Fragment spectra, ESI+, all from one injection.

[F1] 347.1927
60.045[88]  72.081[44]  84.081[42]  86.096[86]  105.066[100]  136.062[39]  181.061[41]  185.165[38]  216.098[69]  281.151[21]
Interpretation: [M+H]+ of C14H26N4O6; a weak lead is Ser-Gln-Ile, CCC(C)C(NC(=O)C(CCC(N)=O)NC(=O)C(N)CO)C(=O)O or something close to it. (p = 0.52). RT 0.7 min.
Peaks:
  60.045 C2H6NO+
  72.081 C4H10N+
  84.081 C5H10N+
  86.096 C5H12N+
  105.066 C3H9N2O2+
  181.061 C8H9N2O3+
  185.165 C10H21N2O+
  216.098 C8H14N3O4+
Possible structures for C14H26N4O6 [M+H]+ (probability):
  13% Ser-Gln-Ile, CCC(C)C(NC(=O)C(CCC(N)=O)NC(=O)C(N)CO)C(=O)O
  10% Ser-Gln-Leu, CC(C)CC(NC(=O)C(CCC(N)=O)NC(=O)C(N)CO)C(=O)O
  77% not listed

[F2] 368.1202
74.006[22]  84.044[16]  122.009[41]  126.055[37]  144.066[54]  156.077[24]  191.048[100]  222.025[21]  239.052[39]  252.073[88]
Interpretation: Ion C14H18N5O7+, likely [M+H]+ of C14H17N5O7; structure open. Class: Purine nucleosides. (p = 0.99). RT 0.7 min.
Peaks:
  84.044 C4H6NO+
  126.055 C6H8NO2+
  144.066 C6H10NO3+
  156.077 C6H10N3O2+
  222.025 C7H4N5O4+
  252.073 C9H10N5O4+
Possible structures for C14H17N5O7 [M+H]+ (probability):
  20% O=C(O)CC(Nc1ncnc2c1ncn2C1CC(O)C(CO)O1)C(=O)O (in silico)
  80% not listed

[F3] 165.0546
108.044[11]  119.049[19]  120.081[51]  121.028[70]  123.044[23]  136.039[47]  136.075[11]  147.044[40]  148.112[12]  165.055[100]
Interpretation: Precursor loses H2O to 147.044, C2H2O to 123.044, CH2O2 to 119.049. By mass alone: 123.044 C7H7O2+, 108.044 C6H6NO+. RT 0.7 min.

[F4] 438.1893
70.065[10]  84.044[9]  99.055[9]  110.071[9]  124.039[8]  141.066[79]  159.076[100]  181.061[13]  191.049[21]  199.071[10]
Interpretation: By mass alone: 159.076 C6H11N2O3+, 141.066 C6H9N2O2+, 124.039 C6H6NO2+, 110.071 C5H8N3+, 99.055 C4H7N2O+, 84.044 C4H6NO+, 70.065 C4H8N+. RT 0.7 min.

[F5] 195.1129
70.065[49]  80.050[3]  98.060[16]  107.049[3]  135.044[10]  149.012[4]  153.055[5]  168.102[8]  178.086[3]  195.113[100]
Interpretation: [M+H]+ of C10H14N2O2; a weak lead is O=C1C2CCCN2C(=O)C2CCCN12 or something close to it. (p = 0.67). RT 0.8 min.
Peaks:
  70.065 C4H8N+
  80.050 C5H6N+
  98.060 C5H8NO+ (loss of C5H7NO)
  107.049 C7H7O+ (loss of C3H8N2O)
  135.044 C8H7O2+ (loss of C2H8N2)
  168.102 C9H14NO2+ (loss of HCN)
  178.086 C10H12NO2+ (loss of NH3)
  195.113 C10H15N2O2+ (precursor)
Possible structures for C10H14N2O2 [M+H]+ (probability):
  67% O=C1C2CCCN2C(=O)C2CCCN12
  6% 3,7-diazatricyclo[4.2.2.22,5]dodecane-4,8-dione, O=C1NC2CCC1C1CCC2C(=O)N1
  27% not listed

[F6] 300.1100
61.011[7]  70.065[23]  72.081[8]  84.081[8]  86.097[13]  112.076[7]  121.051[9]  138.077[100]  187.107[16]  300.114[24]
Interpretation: By mass alone: 138.077 C5H8N5+, 121.051 C5H5N4+, 112.076 C6H10NO+, 86.097 C5H12N+, 84.081 C5H10N+, 72.081 C4H10N+, 70.065 C4H8N+. Commonly read as 70.065 (proline immonium), though other structures fit. RT 0.8 min.

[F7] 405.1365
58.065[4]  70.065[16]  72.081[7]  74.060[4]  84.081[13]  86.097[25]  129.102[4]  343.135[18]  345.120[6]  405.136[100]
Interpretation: By mass alone: 129.102 C6H13N2O+, 86.097 C5H12N+, 84.081 C5H10N+, 74.060 C3H8NO+, 72.081 C4H10N+, 70.065 C4H8N+, 58.065 C3H8N+. Commonly read as 86.097 (leucine or isoleucine immonium), 84.081 (lysine or pipecolate immonium), 70.065 (proline immonium), though other structures fit. RT 0.8 min.

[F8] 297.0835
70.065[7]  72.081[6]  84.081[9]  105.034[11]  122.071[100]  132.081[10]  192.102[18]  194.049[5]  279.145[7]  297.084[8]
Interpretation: Best ion formula, uncertain: C12H17N4OS2+. (p = 0.70). RT 0.8 min.
Peaks:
  70.065 C4H8N+
  72.081 C4H10N+
  84.081 C5H10N+
  105.034 C7H5O+
  122.071 C6H8N3+
  132.081 C9H10N+
  297.084 C12H17N4OS2+ (precursor)
Possible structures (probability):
  11% Cc1ncc(Cn2c(C)c(CCO)sc2=S)c(N)n1 as [M+H]+
  10% Cc1ncc(C[n+]2csc(CCOS)c2C)c(N)n1 as [M]+
  79% not listed

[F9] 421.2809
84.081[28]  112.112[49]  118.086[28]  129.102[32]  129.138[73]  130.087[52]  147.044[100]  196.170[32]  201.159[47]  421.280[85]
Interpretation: By mass alone: 130.087 C6H12NO2+, 129.138 C7H17N2+, 129.102 C6H13N2O+, 118.086 C5H12NO2+, 112.112 C7H14N+, 84.081 C5H10N+. Commonly read as 84.081 (lysine or pipecolate immonium), though other structures fit. Tentative formulas, best first: C22H37N4O4+ (score 0.19, explains 91%). RT 0.8 min.

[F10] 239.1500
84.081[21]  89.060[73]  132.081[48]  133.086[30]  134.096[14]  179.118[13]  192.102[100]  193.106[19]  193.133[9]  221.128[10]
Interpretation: By mass alone: 134.096 C9H12N+, 133.086 C6H13O3+, 132.081 C9H10N+, 89.060 C4H9O2+, 84.081 C5H10N+. Commonly read as 133.086 (polyethylene glycol unit), 89.060 (polyethylene glycol unit), 84.081 (lysine or pipecolate immonium), though other structures fit. RT 0.9 min.

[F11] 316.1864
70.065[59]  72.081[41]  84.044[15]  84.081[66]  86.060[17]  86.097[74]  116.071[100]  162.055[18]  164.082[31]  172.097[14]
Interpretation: [M+H]+ of C14H25N3O5; a weak lead is Leu-Ser-Pro, CC(C)CC(N)C(=O)NC(CO)C(=O)N1CCCC1C(=O)O or something close to it. (p = 0.50). RT 0.9 min.
Peaks:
  70.065 C4H8N+
  72.081 C4H10N+
  84.044 C4H6NO+
  84.081 C5H10N+
  86.060 C4H8NO+
  86.097 C5H12N+
  116.071 C5H10NO2+
  162.055 C9H8NO2+
  164.082 C8H10N3O+
  172.097 C8H14NO3+
Possible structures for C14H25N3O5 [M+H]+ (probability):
  27% Leu-Ser-Pro, CC(C)CC(N)C(=O)NC(CO)C(=O)N1CCCC1C(=O)O
  8% Ser-Ile-Pro, CCC(C)C(NC(=O)C(N)CO)C(=O)N1CCCC1C(=O)O
  6% Ser-Leu-Pro, CC(C)CC(NC(=O)C(N)CO)C(=O)N1CCCC1C(=O)O
  4% Ile-Ser-Pro, CCC(C)C(N)C(=O)NC(CO)C(=O)N1CCCC1C(=O)O
  55% not listed

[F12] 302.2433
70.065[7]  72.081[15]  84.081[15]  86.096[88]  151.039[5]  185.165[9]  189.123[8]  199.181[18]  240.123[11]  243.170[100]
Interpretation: Best ion formula, uncertain: C15H32N3O3+. This spectrum alone may not be enough to confirm it. (p = 0.51). RT 0.9 min.
Peaks:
  70.065 C4H8N+
  72.081 C4H10N+
  84.081 C5H10N+
  86.096 C5H12N+
  151.039 C8H7O3+
  185.165 C10H21N2O+
  189.123 C8H17N2O3+
  199.181 C11H23N2O+
  243.170 C12H23N2O3+ (loss of C3H9N)

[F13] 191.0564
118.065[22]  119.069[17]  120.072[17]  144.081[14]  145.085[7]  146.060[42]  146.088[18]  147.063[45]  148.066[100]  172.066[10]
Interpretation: By mass alone: 118.065 C8H8N+. RT 0.9 min.

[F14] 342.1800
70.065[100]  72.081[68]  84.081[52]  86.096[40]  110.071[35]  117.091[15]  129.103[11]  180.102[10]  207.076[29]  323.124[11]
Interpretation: By mass alone: 129.103 C6H13N2O+, 117.091 C6H13O2+, 110.071 C5H8N3+, 86.096 C5H12N+, 84.081 C5H10N+, 72.081 C4H10N+, 70.065 C4H8N+. Commonly read as 110.071 (histidine immonium), 86.096 (leucine or isoleucine immonium), 84.081 (lysine or pipecolate immonium), though other structures fit. Tentative formulas, best first: C19H24N3O3+ (score 0.09, explains 83%). RT 0.9 min.

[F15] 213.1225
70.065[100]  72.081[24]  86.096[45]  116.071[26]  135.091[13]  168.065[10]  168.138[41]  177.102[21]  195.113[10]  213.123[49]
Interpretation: Ion C10H17N2O3+, likely [M+H]+ of C10H16N2O3; structure open. (p = 0.73). RT 0.9 min.
Peaks:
  70.065 C4H8N+
  72.081 C4H10N+
  86.096 C5H12N+
  116.071 C5H10NO2+ (loss of C5H7NO)
  135.091 C8H11N2+ (loss of C2H6O3)
  168.065 C8H10NO3+ (loss of C2H7N)
  177.102 C10H13N2O+ (loss of 2 H2O)
  195.113 C10H15N2O2+ (loss of H2O)
  213.123 C10H17N2O3+ (precursor)
Possible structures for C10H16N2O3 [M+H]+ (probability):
  11% Pro-Pro, O=C(O)C1CCCN1C(=O)C1CCCN1
  89% not listed

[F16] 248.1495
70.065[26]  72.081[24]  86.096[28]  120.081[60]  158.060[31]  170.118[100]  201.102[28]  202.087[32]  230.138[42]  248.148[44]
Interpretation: Best ion formula, uncertain: C11H22NO5+. (p = 0.54). RT 0.9 min.
Peaks:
  70.065 C4H8N+
  72.081 C4H10N+
  86.096 C5H12N+
  120.081 C8H10N+
  170.118 C9H16NO2+ (loss of C2H6O3)
  230.138 C11H20NO4+ (loss of H2O)
  248.148 C11H22NO5+ (precursor)

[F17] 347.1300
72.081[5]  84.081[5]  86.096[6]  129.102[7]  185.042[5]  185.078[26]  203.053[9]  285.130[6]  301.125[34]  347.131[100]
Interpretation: Precursor loses CH2O2 to 301.125, C6H10O5 to 185.078. By mass alone: 129.102 C6H13N2O+, 86.096 C5H12N+, 84.081 C5H10N+, 72.081 C4H10N+. Commonly read as 86.096 (leucine or isoleucine immonium), 84.081 (lysine or pipecolate immonium), though other structures fit. RT 1.0 min.

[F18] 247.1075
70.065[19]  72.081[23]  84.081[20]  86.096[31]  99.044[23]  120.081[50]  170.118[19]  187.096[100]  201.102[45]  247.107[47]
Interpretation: Ion C13H15N2O3+, likely [M+H]+ of C13H14N2O3; structure open. (p = 0.73). RT 1.0 min.
Peaks:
  70.065 C4H8N+
  72.081 C4H10N+
  84.081 C5H10N+
  99.044 C5H7O2+
  120.081 C8H10N+
  201.102 C12H13N2O+ (loss of CH2O2)
  247.107 C13H15N2O3+ (precursor)

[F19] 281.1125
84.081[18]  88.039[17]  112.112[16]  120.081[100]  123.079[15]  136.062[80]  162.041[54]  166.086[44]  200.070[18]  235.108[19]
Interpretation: [M+H]+ of C13H16N2O5; a weak lead is Asp-Phe, NC(CC(=O)O)C(=O)NC(Cc1ccccc1)C(=O)O or something close to it. This scan alone may not settle the call. (p = 0.63). RT 1.0 min.
Peaks:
  84.081 C5H10N+
  88.039 C3H6NO2+
  112.112 C7H14N+
  120.081 C8H10N+
  166.086 C9H12NO2+
  200.070 C12H10NO2+ (loss of CH7NO3)
  235.108 C12H15N2O3+ (loss of CH2O2)
Possible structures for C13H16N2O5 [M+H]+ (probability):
  63% Asp-Phe, NC(CC(=O)O)C(=O)NC(Cc1ccccc1)C(=O)O
  12% beta-aspartyl-phenylalanine, NC(CC(=O)NC(Cc1ccccc1)C(=O)O)C(=O)O
  25% not listed

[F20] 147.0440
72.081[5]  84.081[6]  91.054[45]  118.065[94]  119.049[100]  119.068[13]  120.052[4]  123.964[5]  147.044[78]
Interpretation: Best ion formula, uncertain: C9H7O2+. (p = 0.84). RT 1.0 min.
Peaks:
  91.054 C7H7+ (loss of C2O2)
  119.049 C8H7O+ (loss of CO)
  147.044 C9H7O2+ (precursor)

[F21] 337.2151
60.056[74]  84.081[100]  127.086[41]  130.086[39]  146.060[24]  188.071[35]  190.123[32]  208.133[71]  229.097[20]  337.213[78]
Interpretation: By mass alone: 130.086 C6H12NO2+, 127.086 C6H11N2O+, 84.081 C5H10N+. Commonly read as 84.081 (lysine or pipecolate immonium), though other structures fit. RT 1.1 min.

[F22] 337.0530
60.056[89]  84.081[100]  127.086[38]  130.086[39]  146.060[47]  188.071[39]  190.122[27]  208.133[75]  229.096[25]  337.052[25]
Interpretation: By mass alone: 130.086 C6H12NO2+, 127.086 C6H11N2O+, 84.081 C5H10N+. Commonly read as 84.081 (lysine or pipecolate immonium), though other structures fit. RT 1.1 min.

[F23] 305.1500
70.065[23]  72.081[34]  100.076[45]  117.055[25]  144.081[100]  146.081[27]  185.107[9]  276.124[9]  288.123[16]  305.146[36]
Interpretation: Best ion formula, uncertain: C16H21N2O4+. This scan alone may not settle the call. (p = 0.85). RT 1.1 min.
Peaks:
  70.065 C4H8N+
  72.081 C4H10N+
  100.076 C5H10NO+
  117.055 C5H9O3+
  144.081 C10H10N+
  146.081 C6H12NO3+
  185.107 C12H13N2+
  276.124 C15H18NO4+ (loss of CH3N)
  288.123 C16H18NO4+ (loss of NH3)
  305.146 C16H21N2O4+ (precursor)
Possible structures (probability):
  17% NCCc1cn(C2OC(CO)C(O)C(O)C2O)c2ccccc12 as [M+H-H2O]+
  7% OCC1OC(n2c3c(c4ccccc42)CCNC3)C(O)C1O as [M+H]+ (in silico)
  76% not listed

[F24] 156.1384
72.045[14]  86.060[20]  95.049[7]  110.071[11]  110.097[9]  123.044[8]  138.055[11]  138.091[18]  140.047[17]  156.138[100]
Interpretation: Best ion formula, uncertain: C9H18NO+. RT 1.1 min.

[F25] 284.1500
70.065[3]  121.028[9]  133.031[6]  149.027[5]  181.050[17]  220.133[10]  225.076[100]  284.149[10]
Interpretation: Best ion formula, uncertain: C14H22NO5+. (p = 0.82). RT 1.2 min.
Peaks:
  121.028 C7H5O2+
  181.050 C9H9O4+
  220.133 C13H18NO2+ (loss of CH2O2 + H2O)
  225.076 C11H13O5+ (loss of C3H9N)
  284.149 C14H22NO5+ (precursor)
Possible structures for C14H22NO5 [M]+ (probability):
  15% COc1cc(C(=O)OCC[N+](C)(C)C)cc(OC)c1O (in silico)
  85% not listed

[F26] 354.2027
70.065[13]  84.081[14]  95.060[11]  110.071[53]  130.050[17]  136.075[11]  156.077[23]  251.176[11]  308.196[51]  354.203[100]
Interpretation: Ion C17H28N3O5+, likely [M+H]+ of C17H27N3O5; structure open. (p = 0.87). RT 1.3 min.
Peaks:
  70.065 C4H8N+
  84.081 C5H10N+
  95.060 C5H7N2+
  110.071 C5H8N3+
  130.050 C5H8NO3+
  136.075 C8H10NO+
  156.077 C6H10N3O2+
  251.176 C14H23N2O2+
  308.196 C16H26N3O3+ (loss of CH2O2)
  354.203 C17H28N3O5+ (precursor)
Possible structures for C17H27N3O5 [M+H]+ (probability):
  18% O=C(O)CCCCCCCCCC(=O)NC(Cc1cnc[nH]1)C(=O)O (in silico)
  3% CCCCCC1OC(O)CC1n1cnc(CC(NC(C)=O)C(=O)O)c1
  79% not listed

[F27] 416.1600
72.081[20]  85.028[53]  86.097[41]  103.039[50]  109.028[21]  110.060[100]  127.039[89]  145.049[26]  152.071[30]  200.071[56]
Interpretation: Tentative formulas, best first: C24H22N3O4+ (score 0.67, explains 92%). Top candidate: [M+H]+ of C24H21N3O4. If C24H22N3O4+: fragments: 200.071 C12H10NO2+, 152.071 C8H10NO2+, 145.049 C6H9O4+, 127.039 C6H7O3+, 110.060 C6H8NO+, 109.028 C6H5O2+, 103.039 C4H7O3+, 86.097 C5H12N+, 85.028 C4H5O2+, 72.081 C4H10N+. RT 1.3 min.

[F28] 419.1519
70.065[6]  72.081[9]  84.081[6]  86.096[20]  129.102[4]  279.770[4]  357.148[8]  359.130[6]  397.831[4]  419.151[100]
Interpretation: Precursor loses C2H4O2 to 359.130. By mass alone: 129.102 C6H13N2O+, 86.096 C5H12N+, 84.081 C5H10N+, 72.081 C4H10N+, 70.065 C4H8N+. Commonly read as 86.096 (leucine or isoleucine immonium), 84.081 (lysine or pipecolate immonium), 70.065 (proline immonium), though other structures fit. Tentative formulas, best first: C25H24ClN2O2+ (score 0.32, explains 72%); C14H23N6O9+ (score 0.13, explains 79%). RT 1.3 min.

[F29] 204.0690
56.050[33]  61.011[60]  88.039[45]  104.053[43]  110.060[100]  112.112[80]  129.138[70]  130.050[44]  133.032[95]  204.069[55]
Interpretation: Best ion formula, uncertain: C8H14NO3S+. Class: Carboxylic acids and derivatives. (p = 0.74). RT 1.3 min.
Peaks:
  56.050 C3H6N+
  61.011 C2H5S+
  88.039 C3H6NO2+
  104.053 C4H10NS+
  110.060 C6H8NO+ (loss of C2H6O2S)
  112.112 C7H14N+ (loss of CO3S)
  130.050 C5H8NO3+ (loss of C3H6S)
  133.032 C5H9O2S+ (loss of C3H5NO)
  204.069 C8H14NO3S+ (precursor)

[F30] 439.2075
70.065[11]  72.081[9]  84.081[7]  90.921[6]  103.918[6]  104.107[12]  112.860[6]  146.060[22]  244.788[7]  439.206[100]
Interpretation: By mass alone: 104.107 C5H14NO+, 84.081 C5H10N+, 72.081 C4H10N+, 70.065 C4H8N+. Commonly read as 104.107 (choline), 84.081 (lysine or pipecolate immonium), 70.065 (proline immonium), though other structures fit. Tentative formulas, best first: C21H31N2O8+ (score 0.09, explains 51%). RT 1.4 min.

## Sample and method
Source given for the study: C57BL/6N
Mass spectrometer: Q Exactive
Preparation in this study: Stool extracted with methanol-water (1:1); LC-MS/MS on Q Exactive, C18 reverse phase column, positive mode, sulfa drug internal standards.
Extract: methanol-water (1:1)
Time: necropsy
Material: control food
Latitude and longitude as deposited: 42.06 N, 87.67 W
Method: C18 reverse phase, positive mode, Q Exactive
Study: ONR Primary - Stool
Repository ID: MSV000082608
